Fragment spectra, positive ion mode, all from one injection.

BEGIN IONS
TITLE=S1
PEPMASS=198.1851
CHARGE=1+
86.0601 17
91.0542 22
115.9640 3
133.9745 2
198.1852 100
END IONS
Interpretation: [M+H]+ of C12H23NO; best candidate, uncertain: N-Octyl-2-pyrrolidone, CCCCCCCCN1CCCC1=O. Confidence 0.68. RT 343 s.
Annotated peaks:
  86.0601 C4H8NO+
  91.0542 C7H7+
  198.1852 precursor
Possible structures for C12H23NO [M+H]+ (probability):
  N-Octyl-2-pyrrolidone, CCCCCCCCN1CCCC1=O 0.68
  N-octylbut-2-enamide, CC=CC(=O)NCCCCCCCC 0.04
  not listed 0.28

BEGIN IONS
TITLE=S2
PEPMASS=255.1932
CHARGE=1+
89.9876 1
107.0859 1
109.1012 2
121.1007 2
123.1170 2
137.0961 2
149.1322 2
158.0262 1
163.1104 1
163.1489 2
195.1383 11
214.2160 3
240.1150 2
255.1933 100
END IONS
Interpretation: The ion is C13H28NaO3+. Another ion of the same compound would help confirm this. RT 350 s.

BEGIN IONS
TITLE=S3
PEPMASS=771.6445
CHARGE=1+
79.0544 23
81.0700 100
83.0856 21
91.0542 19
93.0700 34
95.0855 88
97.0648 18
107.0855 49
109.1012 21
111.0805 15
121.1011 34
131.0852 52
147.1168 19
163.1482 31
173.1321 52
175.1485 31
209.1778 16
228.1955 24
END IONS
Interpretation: Tentative composition C44H87N2O8+. Another ion of the same compound would help confirm this. Confidence 0.56. RT 399 s.
Annotated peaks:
  79.0544 C6H7+
  81.0700 C6H9+
  83.0856 C6H11+
  91.0542 C7H7+
  93.0700 C7H9+
  95.0855 C7H11+
  97.0648 C6H9O+
  107.0855 C8H11+
  109.1012 C8H13+
  111.0805 C7H11O+
  121.1011 C9H13+
  131.0852 C10H11+
  147.1168 C11H15+
  163.1482 C12H19+
  173.1321 C13H17+
  175.1485 C13H19+
  228.1955 C13H26NO2+

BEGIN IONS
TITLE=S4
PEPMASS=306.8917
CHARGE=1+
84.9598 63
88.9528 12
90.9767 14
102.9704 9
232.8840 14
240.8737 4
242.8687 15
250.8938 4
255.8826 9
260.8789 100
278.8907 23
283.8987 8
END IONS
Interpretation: Reads as inorganic or metal-containing ion. Confidence 0.80. RT 486 s.

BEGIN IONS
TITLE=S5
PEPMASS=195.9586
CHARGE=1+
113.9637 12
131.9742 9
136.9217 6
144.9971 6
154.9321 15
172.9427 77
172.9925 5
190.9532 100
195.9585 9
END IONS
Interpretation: Reads as inorganic or metal-containing ion. Confidence 0.80. RT 51 s.

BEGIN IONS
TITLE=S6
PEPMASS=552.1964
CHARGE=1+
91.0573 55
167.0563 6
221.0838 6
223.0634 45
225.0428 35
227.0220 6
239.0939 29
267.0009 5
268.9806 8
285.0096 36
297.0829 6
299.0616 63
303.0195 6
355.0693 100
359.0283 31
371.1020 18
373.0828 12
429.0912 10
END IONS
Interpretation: Reads as siloxane background ion. Confidence 0.95. RT 455 s.

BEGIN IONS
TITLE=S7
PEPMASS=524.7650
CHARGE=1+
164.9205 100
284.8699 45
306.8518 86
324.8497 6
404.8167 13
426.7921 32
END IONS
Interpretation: Reads as inorganic or metal-containing ion. Confidence 0.80. RT 42 s.

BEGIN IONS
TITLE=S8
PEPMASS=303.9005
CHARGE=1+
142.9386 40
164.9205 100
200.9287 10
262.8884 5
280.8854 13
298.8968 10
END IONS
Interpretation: Reads as inorganic or metal-containing ion. Confidence 0.80. RT 41 s.

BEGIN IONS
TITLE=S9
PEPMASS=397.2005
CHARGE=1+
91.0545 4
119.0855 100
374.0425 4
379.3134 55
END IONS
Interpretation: Tentative composition C24H29O5+. Confidence 0.71. RT 337 s.
Annotated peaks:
  91.0545 C7H7+
  119.0855 C9H11+

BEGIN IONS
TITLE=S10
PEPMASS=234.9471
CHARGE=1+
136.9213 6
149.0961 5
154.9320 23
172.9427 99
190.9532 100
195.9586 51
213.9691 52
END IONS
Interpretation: Reads as inorganic or metal-containing ion. Confidence 0.65. RT 62 s.

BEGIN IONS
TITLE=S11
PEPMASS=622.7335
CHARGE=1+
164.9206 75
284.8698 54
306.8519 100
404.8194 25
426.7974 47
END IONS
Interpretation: Reads as inorganic or metal-containing ion. Confidence 0.80. RT 43 s.

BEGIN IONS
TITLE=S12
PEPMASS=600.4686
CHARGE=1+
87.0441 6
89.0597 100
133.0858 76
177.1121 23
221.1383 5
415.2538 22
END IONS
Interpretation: Likely Polidocanol, CCCCCCCCCCCCOCCOCCOCCOCCOCCOCCOCCOCCOCCO or a close isomer (C30H62O10, [M+NH4]+). Confidence 0.86. RT 373 s.
Annotated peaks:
  87.0441 C4H7O2+
  89.0597 C4H9O2+
  133.0858 C6H13O3+
  177.1121 C8H17O4+
  221.1383 C10H21O5+
  415.2538 C18H39O10+
Possible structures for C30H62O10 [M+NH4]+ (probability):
  Polidocanol, CCCCCCCCCCCCOCCOCCOCCOCCOCCOCCOCCOCCOCCO 0.86
  not listed 0.14

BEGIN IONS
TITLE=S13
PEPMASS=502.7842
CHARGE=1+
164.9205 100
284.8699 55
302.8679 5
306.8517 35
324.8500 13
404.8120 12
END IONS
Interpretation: Reads as inorganic or metal-containing ion. Confidence 0.80. RT 42 s.

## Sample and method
Source given for the study: environmental samples
Instrument: Q Exactive
Preparation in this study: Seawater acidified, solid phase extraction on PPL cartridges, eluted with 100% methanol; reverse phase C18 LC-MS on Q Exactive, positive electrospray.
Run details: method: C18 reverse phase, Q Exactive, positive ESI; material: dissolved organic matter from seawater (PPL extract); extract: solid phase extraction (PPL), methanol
Dataset: Lab ETNP 2017 and 2018
Keywords: DOM, marine metabolomes
